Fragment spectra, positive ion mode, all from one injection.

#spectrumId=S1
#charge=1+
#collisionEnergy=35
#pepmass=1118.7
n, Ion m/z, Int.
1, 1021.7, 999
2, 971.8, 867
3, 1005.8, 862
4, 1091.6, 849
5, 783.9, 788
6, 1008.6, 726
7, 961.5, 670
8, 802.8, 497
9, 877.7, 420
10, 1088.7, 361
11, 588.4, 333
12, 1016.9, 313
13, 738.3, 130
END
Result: Ion formula probably C60H96N9O11+. Another ion of the same compound would help confirm this. RT = 2607 s

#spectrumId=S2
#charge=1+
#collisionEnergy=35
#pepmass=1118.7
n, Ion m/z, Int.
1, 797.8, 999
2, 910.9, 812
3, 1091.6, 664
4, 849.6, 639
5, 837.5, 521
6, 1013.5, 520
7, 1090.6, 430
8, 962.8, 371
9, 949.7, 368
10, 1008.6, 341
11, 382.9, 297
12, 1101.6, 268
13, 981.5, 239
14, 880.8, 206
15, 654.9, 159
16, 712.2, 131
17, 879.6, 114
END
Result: Ion formula probably C60H96N9O11+. Another ion of the same compound would help confirm this. RT = 2608 s

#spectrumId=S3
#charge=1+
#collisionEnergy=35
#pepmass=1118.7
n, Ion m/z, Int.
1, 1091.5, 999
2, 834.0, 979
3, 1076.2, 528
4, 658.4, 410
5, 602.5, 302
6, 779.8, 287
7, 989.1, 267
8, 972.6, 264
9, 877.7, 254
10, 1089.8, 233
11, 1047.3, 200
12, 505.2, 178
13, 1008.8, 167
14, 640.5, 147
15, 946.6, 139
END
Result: Ion formula probably C60H96N9O11+. Another ion of the same compound would help confirm this. RT = 2612 s

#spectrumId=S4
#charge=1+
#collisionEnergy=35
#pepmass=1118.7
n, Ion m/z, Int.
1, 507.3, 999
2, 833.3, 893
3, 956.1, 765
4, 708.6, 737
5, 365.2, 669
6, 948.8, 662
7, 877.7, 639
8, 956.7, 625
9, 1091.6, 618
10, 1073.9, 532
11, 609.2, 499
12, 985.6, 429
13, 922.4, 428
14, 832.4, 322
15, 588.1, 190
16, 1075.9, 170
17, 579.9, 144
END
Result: Ion formula probably C60H96N9O11+. Another ion of the same compound would help confirm this. RT = 2602 s

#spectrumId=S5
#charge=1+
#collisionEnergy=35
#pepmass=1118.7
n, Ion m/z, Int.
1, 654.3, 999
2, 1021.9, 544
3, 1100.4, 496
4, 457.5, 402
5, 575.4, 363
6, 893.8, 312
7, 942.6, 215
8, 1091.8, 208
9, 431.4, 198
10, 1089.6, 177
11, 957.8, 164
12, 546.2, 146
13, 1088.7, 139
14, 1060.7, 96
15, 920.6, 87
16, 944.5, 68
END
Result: Ion formula probably C60H96N9O11+. Another ion of the same compound would help confirm this. RT = 2600 s

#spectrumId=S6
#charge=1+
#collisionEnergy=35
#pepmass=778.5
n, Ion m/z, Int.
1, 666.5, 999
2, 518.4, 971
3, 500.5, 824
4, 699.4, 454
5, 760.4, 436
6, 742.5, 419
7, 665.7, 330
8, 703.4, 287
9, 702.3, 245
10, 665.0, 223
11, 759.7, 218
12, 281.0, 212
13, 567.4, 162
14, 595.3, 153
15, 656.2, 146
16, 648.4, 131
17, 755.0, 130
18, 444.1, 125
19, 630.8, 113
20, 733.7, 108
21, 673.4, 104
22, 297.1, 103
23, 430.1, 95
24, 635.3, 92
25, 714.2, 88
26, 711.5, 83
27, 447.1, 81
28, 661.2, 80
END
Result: Ion formula probably C44H77NO8P+. RT = 2603 s

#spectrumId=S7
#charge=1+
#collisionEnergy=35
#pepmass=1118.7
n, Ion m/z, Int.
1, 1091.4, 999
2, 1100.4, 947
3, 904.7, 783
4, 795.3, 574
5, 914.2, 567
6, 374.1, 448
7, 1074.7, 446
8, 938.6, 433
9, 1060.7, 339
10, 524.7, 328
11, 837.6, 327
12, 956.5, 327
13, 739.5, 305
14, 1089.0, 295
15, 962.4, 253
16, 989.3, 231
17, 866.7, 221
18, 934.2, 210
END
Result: Ion formula probably C60H96N9O11+. Another ion of the same compound would help confirm this. RT = 2611 s

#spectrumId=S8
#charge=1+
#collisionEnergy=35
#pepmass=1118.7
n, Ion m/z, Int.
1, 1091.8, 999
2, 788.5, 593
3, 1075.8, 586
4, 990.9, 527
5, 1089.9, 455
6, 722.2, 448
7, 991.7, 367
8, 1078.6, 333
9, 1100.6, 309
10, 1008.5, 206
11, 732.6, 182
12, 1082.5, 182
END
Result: Ion formula probably C60H96N9O11+. Another ion of the same compound would help confirm this. RT = 2604 s

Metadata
Species named by the depositors: Brassica oleracea var. capitata
Acquired on: LTQ-FT (Thermo Fisher Scientific)
Sample: tissue: leaf; cultivar: Satsukiou; organism: Brassica oleracea var. capitata
Data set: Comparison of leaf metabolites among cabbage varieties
